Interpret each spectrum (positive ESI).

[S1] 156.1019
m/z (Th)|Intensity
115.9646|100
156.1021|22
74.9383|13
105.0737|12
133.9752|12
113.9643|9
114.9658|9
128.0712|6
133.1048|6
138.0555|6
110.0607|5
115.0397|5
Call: Ion formula probably C8H14NO2+. Some main peaks are unassigned, so the spectrum may be mixed. It comes off at 12.8 min.

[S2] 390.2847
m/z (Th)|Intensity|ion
195.1384|100|C12H19O2+
149.1330|55|C11H17+
173.1179|52|C9H17O3+
197.0601|45|
155.1071|41|C9H15O2+
277.2170|37|C18H29O2+
169.0652|27|C12H9O+
81.0707|25|C6H9+
349.1457|24|
83.0864|23|C6H11+
213.1492|22|C12H21O3+
177.1279|21|C12H17O+
159.1173|20|C12H15+
135.1171|15|C10H15+
67.0550|15|C5H7+
133.1016|14|C10H13+
93.0706|13|C7H9+
295.2277|13|C18H31O3+ (C2H9NO3 lost)
Call: C20H40NO6+; most likely C20H36O6 as [M+NH4]+. No structure assigned. It comes off at 12.8 min.

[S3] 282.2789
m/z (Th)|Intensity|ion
282.2800|100|precursor
205.0978|41|
83.0863|28|C6H11+
97.1019|26|C7H13+
69.0707|22|C5H9+
247.2426|21|C18H31+ (H2O + NH3 lost)
57.0707|19|C4H9+
95.0862|17|C7H11+
111.1174|16|C8H15+
135.1173|15|C10H15+
81.0707|14|C6H9+
265.2530|14|C18H33O+ (NH3 lost)
121.1017|14|C9H13+
114.0919|13|C6H12NO+
71.0863|13|C5H11+
149.1329|12|C11H17+
100.0764|11|C5H10NO+
109.1018|11|C8H13+
Call: Composition C18H36NO+; not identified further. It comes off at 12.8 min.

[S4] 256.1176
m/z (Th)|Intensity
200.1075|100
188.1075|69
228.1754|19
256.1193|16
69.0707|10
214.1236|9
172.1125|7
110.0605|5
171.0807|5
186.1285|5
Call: Ion formula probably C12H18NO5+. Another ion of the same compound would help confirm this. It comes off at 12.8 min.

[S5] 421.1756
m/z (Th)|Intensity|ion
324.1585|100|
215.1191|89|C13H15N2O+
163.0761|79|C10H11O2+
262.1438|66|
216.1269|53|C13H16N2O+•
155.0109|52|
285.0765|43|C16H13O5+
256.1704|42|
137.1082|36|C8H13N2+
276.1602|27|
421.1703|26|
138.0532|20|
403.1724|19|
57.0708|18|C4H9+
217.1340|16|C13H17N2O+
306.1486|15|
229.1346|15|C14H17N2O+
71.0863|14|C5H11+
Call: Ion formula probably C24H25N2O5+. Another ion of the same compound would help confirm this. It comes off at 12.8 min.

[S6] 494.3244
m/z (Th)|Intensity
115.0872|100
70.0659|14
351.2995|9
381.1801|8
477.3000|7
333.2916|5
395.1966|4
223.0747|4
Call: Fragments with one fitting formula: 115.0872 C5H11N2O+, 70.0659 C4H8N+. It comes off at 12.8 min.

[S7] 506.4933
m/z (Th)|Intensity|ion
252.2694|100|C17H34N+
250.2534|39|C17H32N+
409.2118|36|
264.2690|28|C18H34N+
506.4914|27|precursor
195.0036|12|
236.2383|9|C16H30N+
363.2047|8|
268.2627|7|
407.1562|6|
313.2736|6|
95.0865|5|C7H11+
206.0815|5|
70.0660|4|C4H8N+
410.2121|4|
Call: Ion formula probably C33H64NO2+. It comes off at 12.8 min.

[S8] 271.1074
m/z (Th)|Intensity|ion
271.1088|100|precursor
229.0985|9|C13H13N2O2+ (C2H2O lost)
228.0908|8|C13H12N2O2+•
151.0872|7|C8H11N2O+
193.0975|6|
253.1214|4|
95.0862|3|C7H11+
81.0705|3|C6H9+
211.1097|2|
253.0906|2|
154.0874|2|
243.0851|2|
57.0708|2|C4H9+
83.0863|2|
133.0651|2|C9H9O+
159.1167|2|C12H15+
81.0346|2|C5H5O+
69.0704|2|C5H9+
Call: Ion formula probably C15H15N2O3+. It comes off at 12.8 min.

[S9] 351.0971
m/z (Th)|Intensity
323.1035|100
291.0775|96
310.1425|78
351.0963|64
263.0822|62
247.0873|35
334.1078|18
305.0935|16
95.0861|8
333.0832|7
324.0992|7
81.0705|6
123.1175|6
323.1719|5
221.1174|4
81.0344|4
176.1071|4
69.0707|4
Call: Neutral losses: CO to 323.1035, CH2O2 to 305.0935, C2H4O2 to 291.0775. Fragments with one fitting formula: 123.1175 C9H15+, 95.0861 C7H11+, 81.0705 C6H9+. It comes off at 12.8 min.

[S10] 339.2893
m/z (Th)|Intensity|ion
95.0861|100|C7H11+
222.1861|97|
81.0706|94|C6H9+
69.0707|64|C5H9+
109.1018|60|C8H13+
83.0864|56|C6H11+
135.1176|54|C10H15+
67.0551|47|C5H7+
243.0896|46|
121.1013|45|C9H13+
339.2888|44|precursor
279.2333|41|C18H31O2+ (C3H8O lost)
57.0707|37|C4H9+
149.1331|36|C11H17+
97.1019|35|C7H13+
261.2228|33|C18H29O+ (C3H10O2 lost)
123.1177|31|C9H15+
93.0706|30|C7H9+
Call: Composition C21H39O3+; not identified further. It comes off at 12.8 min.

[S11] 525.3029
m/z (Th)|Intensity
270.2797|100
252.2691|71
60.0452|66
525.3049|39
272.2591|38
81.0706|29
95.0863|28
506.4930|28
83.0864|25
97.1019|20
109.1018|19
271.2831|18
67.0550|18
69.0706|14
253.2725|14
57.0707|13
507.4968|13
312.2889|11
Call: Fragments with one fitting formula: 109.1018 C8H13+, 97.1019 C7H13+, 95.0863 C7H11+, 83.0864 C6H11+, 81.0706 C6H9+, 69.0706 C5H9+, 67.0550 C5H7+. It comes off at 12.8 min.

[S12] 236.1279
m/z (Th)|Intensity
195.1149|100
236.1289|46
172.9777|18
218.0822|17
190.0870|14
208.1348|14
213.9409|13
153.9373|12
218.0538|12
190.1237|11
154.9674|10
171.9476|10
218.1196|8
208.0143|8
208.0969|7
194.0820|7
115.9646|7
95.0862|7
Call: Ion formula probably C13H18NO3+. Another ion of the same compound would help confirm this. It comes off at 12.8 min.

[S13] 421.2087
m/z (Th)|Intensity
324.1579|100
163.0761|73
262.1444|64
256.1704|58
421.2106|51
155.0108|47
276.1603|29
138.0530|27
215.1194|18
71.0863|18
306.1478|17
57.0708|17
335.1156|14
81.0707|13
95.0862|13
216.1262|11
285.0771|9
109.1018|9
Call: Fragments with one fitting formula: 109.1018 C8H13+, 95.0862 C7H11+, 81.0707 C6H9+, 71.0863 C5H11+. It comes off at 12.8 min.

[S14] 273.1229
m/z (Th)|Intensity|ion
273.1252|100|precursor
62.0609|91|C2H8NO+
57.0707|65|C4H9+
71.0864|40|C5H11+
255.1131|39|C15H15N2O2+ (H2O lost)
85.1020|30|
227.1189|25|C14H15N2O+ (CH2O2 lost)
155.9749|15|
213.1020|14|
81.0705|11|C6H9+
95.0859|11|C7H11+
109.1019|8|C8H13+
185.1080|8|C12H13N2+ (C3H4O3 lost)
163.0757|8|C10H11O2+
147.1172|8|C11H15+
163.1481|7|
133.1012|7|C10H13+
256.0958|7|
Call: Ion formula probably C15H17N2O3+. It comes off at 12.8 min.

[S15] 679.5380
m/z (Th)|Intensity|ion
538.5211|100|C34H68NO3+
326.3059|12|C20H40NO2+
312.2903|11|C19H38NO2+
520.5101|9|C34H66NO2+
Call: Likely the lipid PE-Cer 34:0;O3 (C36H75N2O7P, [M+H]+). It comes off at 12.8 min.

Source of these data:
Source given for the study: cereal vinegar sediment (food)
MS platform: Q Exactive HF-X
Preparation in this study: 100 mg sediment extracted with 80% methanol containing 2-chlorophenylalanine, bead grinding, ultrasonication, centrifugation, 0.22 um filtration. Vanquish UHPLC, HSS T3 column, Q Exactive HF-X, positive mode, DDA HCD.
Extract: 80% methanol
Material: cereal vinegar sediment
Method: positive mode, HSS T3, Q Exactive HF-X
Project: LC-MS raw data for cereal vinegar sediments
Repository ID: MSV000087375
